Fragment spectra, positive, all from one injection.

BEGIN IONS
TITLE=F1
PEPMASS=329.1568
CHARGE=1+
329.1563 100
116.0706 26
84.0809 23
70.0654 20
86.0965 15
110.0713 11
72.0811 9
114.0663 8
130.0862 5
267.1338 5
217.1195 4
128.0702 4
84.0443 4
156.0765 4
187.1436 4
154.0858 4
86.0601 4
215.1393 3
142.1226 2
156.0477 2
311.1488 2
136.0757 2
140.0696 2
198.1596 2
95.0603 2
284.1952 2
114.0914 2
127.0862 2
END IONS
Small ions: 116.0706 C5H10NO2+, 95.0603 C5H7N2+, 86.0965 C5H12N+, 86.0601 C4H8NO+, 84.0809 C5H10N+, 84.0443 C4H6NO+, 72.0811 C4H10N+, 70.0654 C4H8N+. Possible markers: 86.0965 (leucine or isoleucine immonium), 84.0809 (lysine or pipecolate immonium), 84.0443 (glutamate or glutamine fragment). Ranked ion formulas (unconfirmed): C12H21N6O5+ (score 0.27, explains 100%). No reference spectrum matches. RT 1.0 min.

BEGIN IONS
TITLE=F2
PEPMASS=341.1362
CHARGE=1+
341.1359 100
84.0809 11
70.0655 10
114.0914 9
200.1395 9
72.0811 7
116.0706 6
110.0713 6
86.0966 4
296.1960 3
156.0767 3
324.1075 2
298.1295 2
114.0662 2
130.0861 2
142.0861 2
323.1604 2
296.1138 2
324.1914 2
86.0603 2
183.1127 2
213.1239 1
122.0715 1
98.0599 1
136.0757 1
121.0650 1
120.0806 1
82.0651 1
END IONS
Losses from the precursor: HNCO to 298.1295, CH3NO to 296.1138. Small ions: 120.0806 C8H10N+, 116.0706 C5H10NO2+, 86.0966 C5H12N+, 86.0603 C4H8NO+, 84.0809 C5H10N+, 82.0651 C5H8N+, 72.0811 C4H10N+, 70.0655 C4H8N+. Possible markers: 86.0966 (leucine or isoleucine immonium), 84.0809 (lysine or pipecolate immonium), 70.0655 (proline immonium). Ranked ion formulas (unconfirmed): C15H21N2O7+ (score 0.13, explains 84%). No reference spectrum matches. RT 0.9 min.

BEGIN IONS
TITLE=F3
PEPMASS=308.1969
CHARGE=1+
308.1958 100 C16H26N3O3+ precursor
84.0809 43 C5H10N+
137.1071 15 C8H13N2+
262.0708 15
130.0862 14 C6H12NO2+
70.0655 11 C4H8N+
264.0859 10
86.0965 9 C5H12N+
102.0914 8 C5H12NO+
274.0711 8
264.2086 7 C15H26N3O+ loss of CO2
237.1491 7 C14H21O3+ loss of C2H5N3
291.1337 6
72.0811 6 C4H10N+
266.1852 6 C14H24N3O2+ loss of C2H2O
116.0704 5 C5H10NO2+
188.0717 5
228.0652 5
126.0910 5 C7H12NO+
218.0812 5
289.1157 4
85.0646 4 C5H9O+
93.0697 4 C7H9+
84.0443 4 C4H6NO+
246.0756 4
173.1317 4 C13H17+
291.0968 4
67.0545 4 C5H7+
END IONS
Likely formula C16H25N3O3 ([M+H]+, ion C16H26N3O3+). (p = 0.80). RT 0.9 min.

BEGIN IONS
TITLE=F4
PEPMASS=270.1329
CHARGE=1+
270.1330 100 C11H21NNaO5+ precursor
224.1280 26
140.0705 25 C7H10NO2+
211.1442 11
85.0649 10 C5H9O+
70.0654 9 C4H8N+
165.0546 6 C9H9O3+
84.0809 5 C5H10N+
67.0546 4 C5H7+
225.1321 4
183.0648 3 C9H11O4+ loss of C2H10NNaO
207.0649 3
235.0592 3
225.0747 3 C9H14NaO5+ loss of C2H7N
183.1490 3
253.0707 3
151.0387 3 C8H7O3+
86.0965 2 C5H12N+
127.0387 2 C6H7O3+
239.1137 2
193.0495 2
116.0707 2 C5H10NO2+
179.0692 2
125.0470 2
95.0490 2 C6H7O+
72.0811 2 C4H10N+
102.0914 2 C5H12NO+
253.1677 2
END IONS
Tentative composition C11H21NNaO5+. This ion alone may not settle the call. (p = 0.58). RT 1.0 min.

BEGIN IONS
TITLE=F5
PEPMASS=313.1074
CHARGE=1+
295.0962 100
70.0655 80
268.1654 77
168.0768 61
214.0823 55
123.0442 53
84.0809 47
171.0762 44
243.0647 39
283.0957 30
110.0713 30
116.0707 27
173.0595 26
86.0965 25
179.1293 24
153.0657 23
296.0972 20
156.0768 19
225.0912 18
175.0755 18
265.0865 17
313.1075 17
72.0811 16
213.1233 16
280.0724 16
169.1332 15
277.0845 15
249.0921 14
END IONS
Losses from the precursor: H2O to 295.0962, CH2O to 283.0957, CH2O2 + H2O to 249.0921. Small ions: 116.0707 C5H10NO2+, 86.0965 C5H12N+, 84.0809 C5H10N+, 72.0811 C4H10N+, 70.0655 C4H8N+. Possible markers: 86.0965 (leucine or isoleucine immonium), 84.0809 (lysine or pipecolate immonium), 70.0655 (proline immonium). No confident formula. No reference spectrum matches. RT 0.9 min.

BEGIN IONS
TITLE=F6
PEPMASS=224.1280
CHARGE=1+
207.1130 100
120.0808 83 C8H10N+
224.1278 81 C12H18NO3+ precursor
146.0634 54
166.0863 48 C9H12NO2+ loss of C3H6O
161.1074 39
165.0544 32 C9H9O3+ loss of C3H9N
93.0699 19 C7H9+
137.0708 18
84.0809 18 C5H10N+
177.1022 17
94.0650 16 C6H8N+
121.0650 14 C8H9O+
87.0440 13 C4H7O2+
178.0860 12 C10H12NO2+ loss of C2H6O
136.0757 12 C8H10NO+ loss of C4H8O2
138.0913 11 C8H12NO+ loss of C4H6O2
121.0838 10
70.0654 10 C4H8N+
58.0656 10 C3H8N+
207.1460 9
99.0441 8 C5H7O2+
155.9745 8
166.0483 8
79.0545 7 C6H7+
108.0444 7 C6H6NO+
183.0775 6
95.0603 6
END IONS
Ion formula C12H18NO3+; adduct and structure open. A better scan would help confirm this. (p = 0.91). RT 0.9 min.

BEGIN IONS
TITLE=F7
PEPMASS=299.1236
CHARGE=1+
222.0761 100 C11H12NO4+ loss of C2H7NO2
264.0862 84 C13H14NO5+ loss of H2O + NH3
194.0811 51 C10H12NO3+
246.0758 41 C13H12NO4+ loss of 2 H2O + NH3
221.0921 37 C11H13N2O3+ loss of C2H6O3
239.1025 34 C11H15N2O4+ loss of C2H4O2
178.0862 32 C10H12NO2+
192.0290 31
236.0916 24 C12H14NO4+ loss of CH5NO2
262.0706 24
87.0441 15 C4H7O2+
84.0809 14 C5H10N+
223.0794 13
265.0894 13
232.0604 11 C12H10NO4+ loss of CH9NO2
204.0655 11 C11H10NO3+ loss of C2H9NO3
70.0654 11 C4H8N+
244.0600 10
148.0755 10 C9H10NO+
160.0757 9 C10H10NO+
196.0968 9 C10H14NO3+
203.0810 8 C11H11N2O2+ loss of C2H8O4
218.0450 8 C11H8NO4+ loss of C2H11NO2
176.0706 7 C10H10NO2+
116.0707 7 C5H10NO2+
247.0793 7
263.1027 6 C13H15N2O4+ loss of 2 H2O
160.0395 6 C9H6NO2+
END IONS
Tentative composition C13H19N2O6+. A better scan would help confirm this. (p = 0.86). RT 0.8 min.

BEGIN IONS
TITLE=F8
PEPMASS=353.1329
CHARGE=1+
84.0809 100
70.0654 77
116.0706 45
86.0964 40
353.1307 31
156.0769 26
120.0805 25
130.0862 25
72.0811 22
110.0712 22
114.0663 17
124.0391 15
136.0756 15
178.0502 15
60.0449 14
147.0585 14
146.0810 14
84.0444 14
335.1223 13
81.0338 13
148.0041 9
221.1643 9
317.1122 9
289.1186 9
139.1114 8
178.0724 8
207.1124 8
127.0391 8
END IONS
Losses from the precursor: H2O to 335.1223. Small ions: 146.0810 C6H12NO3+, 120.0805 C8H10N+, 116.0706 C5H10NO2+, 86.0964 C5H12N+, 84.0809 C5H10N+, 84.0444 C4H6NO+, 72.0811 C4H10N+, 70.0654 C4H8N+, 60.0449 C2H6NO+. Possible markers: 120.0805 (phenylalanine immonium), 86.0964 (leucine or isoleucine immonium), 84.0809 (lysine or pipecolate immonium). Ranked ion formulas (unconfirmed): C16H21N2O7+ (score 0.49, explains 91%); C11H21N4O9+ (score 0.08, explains 96%). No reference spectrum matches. RT 1.0 min.

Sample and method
Organism: Mus musculus
Acquired on: Q Exactive
Study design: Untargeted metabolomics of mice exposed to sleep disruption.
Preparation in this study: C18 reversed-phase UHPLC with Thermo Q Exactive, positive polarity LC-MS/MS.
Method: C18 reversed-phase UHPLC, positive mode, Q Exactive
Treatment: sleep disruption (group not specified)
Strain: C57BL/6N
Title: ONR MouseStudy
Tags: Sleep disruption
